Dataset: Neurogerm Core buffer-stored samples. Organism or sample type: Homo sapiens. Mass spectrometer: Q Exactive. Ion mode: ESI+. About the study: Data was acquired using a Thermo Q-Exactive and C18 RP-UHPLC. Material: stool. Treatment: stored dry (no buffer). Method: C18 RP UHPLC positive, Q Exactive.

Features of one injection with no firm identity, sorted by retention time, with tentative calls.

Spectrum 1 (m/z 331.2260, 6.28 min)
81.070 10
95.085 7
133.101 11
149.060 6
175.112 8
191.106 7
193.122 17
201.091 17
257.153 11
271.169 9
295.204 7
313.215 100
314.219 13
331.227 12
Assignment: Precursor loses H2O to 313.215. [M+H]+ of C21H30O3; a weak lead is 11-Hydroxy-THC, CCCCCc1cc(O)c2c(c1)OC(C)(C)C1CCC(CO)=CC21 or something close to it. Estimated probability 0.69.
Ranked candidates for C21H30O3 [M+H]+: 11-Hydroxy-THC, CCCCCc1cc(O)c2c(c1)OC(C)(C)C1CCC(CO)=CC21: 37% | 7-Hydroxycannabidiol, C=C(C)C1CCC(CO)=CC1c1c(O)cc(CCCCC)cc1O: 18% | 8-Hydroxy-delta-9-THC, CCCCCc1cc(O)c2c(c1)OC(C)(C)C1CC(O)C(C)=CC21: 11% | 6beta-hydroxycannabidiol, C=C(C)C1CC(O)C(C)=CC1c1c(O)cc(CCCCC)cc1O: 9% | CCCCCc1cc(O)c2c(c1)OC(C)(C)C1CC=C(C)C(O)C21: 4% | other: 21%

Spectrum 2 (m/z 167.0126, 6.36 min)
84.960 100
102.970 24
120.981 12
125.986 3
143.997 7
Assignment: Likely inorganic or metal-containing ion. Estimated probability 0.80.

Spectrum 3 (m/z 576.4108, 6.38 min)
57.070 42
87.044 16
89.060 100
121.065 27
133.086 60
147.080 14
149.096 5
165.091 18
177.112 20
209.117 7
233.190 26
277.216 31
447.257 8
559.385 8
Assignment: Tentatively Anapoe-X-114, CC(C)(C)CC(C)(C)c1ccc(OCCOCCOCCOCCOCCOCCOCCOCCO)cc1 (C30H54O9, [M+NH4]+). Estimated probability 0.53.
Ranked candidates for C30H54O9 [M+NH4]+: Anapoe-X-114, CC(C)(C)CC(C)(C)c1ccc(OCCOCCOCCOCCOCCOCCOCCOCCO)cc1: 53% | CCCCCCCCc1ccc(OCCOCCOCCOCCOCCOCCOCCOCCO)cc1: 11% | other: 36%

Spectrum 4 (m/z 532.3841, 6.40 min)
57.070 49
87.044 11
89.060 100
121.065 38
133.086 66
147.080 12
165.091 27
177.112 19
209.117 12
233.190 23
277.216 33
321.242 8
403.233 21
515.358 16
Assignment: Precursor loses NH3 to 515.358. Likely CC(C)(C)CC(C)(C)c1ccc(OCCOCCOCCOCCOCCOCCOCCO)cc1 (C28H50O8, [M+NH4]+). Estimated probability 0.77.
Ranked candidates for C28H50O8 [M+NH4]+: CC(C)(C)CC(C)(C)c1ccc(OCCOCCOCCOCCOCCOCCOCCO)cc1: 77% | other: 23%

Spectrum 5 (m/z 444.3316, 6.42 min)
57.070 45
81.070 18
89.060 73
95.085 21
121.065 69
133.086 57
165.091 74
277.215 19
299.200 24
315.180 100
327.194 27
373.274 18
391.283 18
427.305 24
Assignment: Precursor loses NH3 to 427.305. Tentatively CC(C)(C)CC(C)(C)c1ccc(OCCOCCOCCOCCOCCO)cc1 (C24H42O6, [M+NH4]+). Estimated probability 0.54.
Ranked candidates for C24H42O6 [M+NH4]+: CC(C)(C)CC(C)(C)c1ccc(OCCOCCOCCOCCOCCO)cc1: 54% | other: 46%

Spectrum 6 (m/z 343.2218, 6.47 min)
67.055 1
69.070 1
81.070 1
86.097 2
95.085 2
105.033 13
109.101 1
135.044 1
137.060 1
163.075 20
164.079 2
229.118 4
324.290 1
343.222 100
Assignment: Small ions: 95.085 C7H11+, 86.097 C5H12N+. Tentative formulas, best first: C17H31N2O5+ 0.73. Top candidate: [M+H]+ of C17H30N2O5.

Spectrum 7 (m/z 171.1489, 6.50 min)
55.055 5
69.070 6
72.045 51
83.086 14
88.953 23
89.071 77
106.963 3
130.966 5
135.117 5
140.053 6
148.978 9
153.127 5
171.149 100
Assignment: Tentatively 3-Cyclohexyl-1,1-dimethylurea, CN(C)C(=O)NC1CCCCC1 (C9H18N2O, [M+H]+). Estimated probability 0.54.
Ranked candidates for C9H18N2O [M+H]+: 3-Cyclohexyl-1,1-dimethylurea, CN(C)C(=O)NC1CCCCC1: 54% | other: 46%

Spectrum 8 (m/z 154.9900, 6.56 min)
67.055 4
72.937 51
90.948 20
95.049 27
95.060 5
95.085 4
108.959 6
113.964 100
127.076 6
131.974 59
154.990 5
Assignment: Likely inorganic or metal-containing ion. Estimated probability 0.80.

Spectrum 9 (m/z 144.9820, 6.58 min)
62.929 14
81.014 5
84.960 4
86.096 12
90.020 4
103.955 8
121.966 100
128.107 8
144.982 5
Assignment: Likely inorganic or metal-containing ion. Estimated probability 0.80.

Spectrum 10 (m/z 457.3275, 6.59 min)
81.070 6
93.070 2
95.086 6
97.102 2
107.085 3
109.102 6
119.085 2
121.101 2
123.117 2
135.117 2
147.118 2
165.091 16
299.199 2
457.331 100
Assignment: Ion formula probably C29H45O4+. Class: Prenol lipids. Estimated probability 0.82.
Ranked candidates for C29H44O4 [M+H]+: CC(=CCCC(C)=CCCC1(C)CCc2c(C)c(O)c(C)c(C)c2O1)CCC=C(CO)CO: 20% | CC(=CCCC1(C)CCc2c(C)c(O)c(C)c(C)c2O1)CCC=C(C)CCCC(C)C(=O)O (in silico): 7% | other: 73%

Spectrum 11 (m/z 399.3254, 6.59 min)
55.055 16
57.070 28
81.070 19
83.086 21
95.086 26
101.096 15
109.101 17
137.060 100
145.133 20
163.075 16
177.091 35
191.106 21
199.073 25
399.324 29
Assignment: Ion formula probably C27H43O2+. This scan alone may not settle the call. Estimated probability 0.83.

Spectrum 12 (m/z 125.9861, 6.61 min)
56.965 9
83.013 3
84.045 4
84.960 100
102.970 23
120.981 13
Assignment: Probably not a sample metabolite as such: calcium adduct ion, CaC3H4NO2+. Estimated probability 0.65.

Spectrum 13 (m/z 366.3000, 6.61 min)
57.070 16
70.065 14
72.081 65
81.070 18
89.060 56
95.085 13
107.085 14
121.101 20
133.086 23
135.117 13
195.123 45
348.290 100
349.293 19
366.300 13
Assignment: Precursor loses H2O to 348.290. Likely formula C22H39NO3 ([M+H]+, ion C22H40NO3+). Estimated probability 0.84.

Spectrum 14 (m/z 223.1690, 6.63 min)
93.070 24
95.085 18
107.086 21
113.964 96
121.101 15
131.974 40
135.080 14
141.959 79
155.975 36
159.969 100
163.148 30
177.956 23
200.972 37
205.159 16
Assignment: Precursor loses H2O to 205.159, C2H4O2 to 163.148. Likely formula C14H22O2 ([M+H]+, ion C14H23O2+). Some main peaks are unassigned, so the spectrum may be mixed.

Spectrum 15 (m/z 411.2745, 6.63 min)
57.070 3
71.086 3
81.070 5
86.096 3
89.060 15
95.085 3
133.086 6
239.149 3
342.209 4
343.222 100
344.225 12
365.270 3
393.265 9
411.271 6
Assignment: Ion formula probably C23H39O6+. Some main peaks are unassigned, so the spectrum may be mixed.

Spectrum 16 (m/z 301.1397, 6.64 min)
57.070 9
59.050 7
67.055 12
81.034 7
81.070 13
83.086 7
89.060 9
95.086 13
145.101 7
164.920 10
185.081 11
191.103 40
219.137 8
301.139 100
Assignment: Ion formula probably C16H22NaO4+. Estimated probability 0.63.

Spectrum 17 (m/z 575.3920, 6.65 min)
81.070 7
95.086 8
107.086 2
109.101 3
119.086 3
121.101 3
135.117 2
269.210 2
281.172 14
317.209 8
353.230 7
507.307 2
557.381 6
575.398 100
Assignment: Precursor loses H2O to 557.381. Small ions: 109.101 C8H13+, 95.086 C7H11+, 81.070 C6H9+. Tentative formulas, best first: C32H56NaO7+ 0.71. Top candidate: [M+Na]+ of C32H56O7.

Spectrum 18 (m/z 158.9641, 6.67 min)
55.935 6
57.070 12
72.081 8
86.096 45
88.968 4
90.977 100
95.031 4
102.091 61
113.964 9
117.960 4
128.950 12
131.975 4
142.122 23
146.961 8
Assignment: Likely inorganic or metal-containing ion. This scan alone may not settle the call. Estimated probability 0.78.

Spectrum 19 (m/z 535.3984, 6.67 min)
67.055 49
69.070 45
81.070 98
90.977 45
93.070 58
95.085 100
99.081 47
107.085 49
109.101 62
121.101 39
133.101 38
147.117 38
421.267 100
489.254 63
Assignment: Likely formula C32H54O6 ([M+H]+, ion C32H55O6+). Estimated probability 0.71.
Ranked candidates for C32H54O6 [M+H]+: C=CC=CC(C)C1OC(=O)CCC=CC(C)C(O)CC(O)C=CC(C)C(O)C(C)CC(C)CCC(O)C1C: 21% | C=CC=CC(C)C(O)C(C)C1CCC(C)CC(C)C(O)C(C)C=CC(O)CC(O)C(C)C=CCCC(=O)O1: 3% | other: 76%

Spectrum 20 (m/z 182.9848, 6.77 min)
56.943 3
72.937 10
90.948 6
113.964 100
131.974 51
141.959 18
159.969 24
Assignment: Likely inorganic or metal-containing ion. Estimated probability 0.80.

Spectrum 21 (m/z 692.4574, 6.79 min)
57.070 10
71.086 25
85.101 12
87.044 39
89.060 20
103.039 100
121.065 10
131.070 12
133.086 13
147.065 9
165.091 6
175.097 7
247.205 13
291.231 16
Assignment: [M+NH4]+ of C35H62O12; a weak lead is CCCCCCCCCc1ccc(OCCOCCOCCOCCOCCOCCOCCOCCOCCOCC(=O)O)cc1 or something close to it. Estimated probability 0.53.
Ranked candidates for C35H62O12 [M+NH4]+: CCCCCCCCCc1ccc(OCCOCCOCCOCCOCCOCCOCCOCCOCCOCC(=O)O)cc1: 42% | CCC(C)CCC(CC)c1ccc(OCCOCCOCCOCCOCCOCCOCCOCCOCCOCC(=O)O)cc1: 6% | other: 52%

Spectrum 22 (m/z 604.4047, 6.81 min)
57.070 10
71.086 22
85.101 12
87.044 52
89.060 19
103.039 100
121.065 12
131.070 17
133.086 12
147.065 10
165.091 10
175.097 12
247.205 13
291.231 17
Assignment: [M+NH4]+ of C31H54O10; a weak lead is CCCCCCCCCc1ccc(OCCOCCOCCOCCOCCOCCOCCOCC(=O)O)cc1 or something close to it. Class: Phenol ethers. Estimated probability 0.52.
Ranked candidates for C31H54O10 [M+NH4]+: CCCCCCCCCc1ccc(OCCOCCOCCOCCOCCOCCOCCOCC(=O)O)cc1: 39% | CCC(C)CCC(CC)c1ccc(OCCOCCOCCOCCOCCOCCOCCOCC(=O)O)cc1: 5% | CCCCCCC(C)(C)c1ccc(OCCOCCOCCOCCOCCOCCOCCOCC(=O)O)cc1 (in silico): 3% | other: 53%

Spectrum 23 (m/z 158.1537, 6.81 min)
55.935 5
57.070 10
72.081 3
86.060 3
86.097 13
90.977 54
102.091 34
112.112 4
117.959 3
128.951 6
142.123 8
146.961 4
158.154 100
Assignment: Precursor loses C4H8 to 102.091. Likely formula C9H19NO ([M+H]+, ion C9H20NO+). This scan alone may not settle the call. Estimated probability 0.84.

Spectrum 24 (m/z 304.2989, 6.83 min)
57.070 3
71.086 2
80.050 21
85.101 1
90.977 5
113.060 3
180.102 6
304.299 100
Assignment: [M]+ of C21H38N; a weak lead is Cetylpyridinium, CCCCCCCCCCCCCCCC[n+]1ccccc1 or something close to it. Class: Pyridines and derivatives. Estimated probability 0.51.
Ranked candidates for C21H38N [M]+: Cetylpyridinium, CCCCCCCCCCCCCCCC[n+]1ccccc1: 51% | other: 49%

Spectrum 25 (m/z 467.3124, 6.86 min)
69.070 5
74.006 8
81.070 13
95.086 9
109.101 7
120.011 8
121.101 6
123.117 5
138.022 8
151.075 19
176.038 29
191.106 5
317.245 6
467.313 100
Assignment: Likely formula C28H44O4 ([M+Na]+, ion C28H44NaO4+). This scan alone may not settle the call. Estimated probability 0.70.

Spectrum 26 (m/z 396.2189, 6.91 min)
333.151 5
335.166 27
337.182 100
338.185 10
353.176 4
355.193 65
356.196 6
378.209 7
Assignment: Tentative formulas, best first: C21H34NO4S+ 0.77.

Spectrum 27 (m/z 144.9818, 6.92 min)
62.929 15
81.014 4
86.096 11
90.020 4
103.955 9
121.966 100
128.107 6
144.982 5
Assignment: Likely inorganic or metal-containing ion. Estimated probability 0.80.

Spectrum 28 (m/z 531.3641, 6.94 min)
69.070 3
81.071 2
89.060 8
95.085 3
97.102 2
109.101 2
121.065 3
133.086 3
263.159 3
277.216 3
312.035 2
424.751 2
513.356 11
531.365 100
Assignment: Precursor loses H2O to 513.356. Ion formula probably C30H52NaO6+. Estimated probability 0.79.
Ranked candidates for C30H52O6 [M+Na]+: 2alpha,3beta,12alpha,21,24(R),25-Hexahydroxylanost-8-ene, CC(C)(O)C(O)CCC(CO)C1CCC2(C)C3=C(CC(O)C12C)C1(C)CC(O)C(O)C(C)(C)C1CC3: 16% | other: 84%

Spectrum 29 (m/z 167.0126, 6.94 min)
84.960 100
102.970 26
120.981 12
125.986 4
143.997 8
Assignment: Likely inorganic or metal-containing ion. Estimated probability 0.80.
